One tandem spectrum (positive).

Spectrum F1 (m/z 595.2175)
309.112 : 0.209 C19H17O4+, 295.755 : 0.072, 281.118 : 0.120, 243.101 : 0.599 C15H15O3+, 203.070 : 0.085 C12H11O3+
185.060 : 0.187 C12H9O2+, 173.060 : 0.233 C11H9O2+, 147.080 : 0.122 C10H11O+, 147.044 : 0.121 C9H7O2+, 145.065 : 0.082 C10H9O+
137.060 : 1.000 C8H9O2+, 119.049 : 0.116 C8H7O+, 107.049 : 0.489 C7H7O+, 78.078 : 0.054
Annotation: Tentative composition C32H35O11+. Estimated probability 0.56. Retention time: 3.9 min.

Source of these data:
Mass spectrometer: Q Exactive
Preparation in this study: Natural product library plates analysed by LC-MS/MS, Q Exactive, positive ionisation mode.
Material: natural product library plate
Method: Q Exactive, positive mode
Project: NIH NPAC ACONN Natural Products - Q-Exactive - Positive
MassIVE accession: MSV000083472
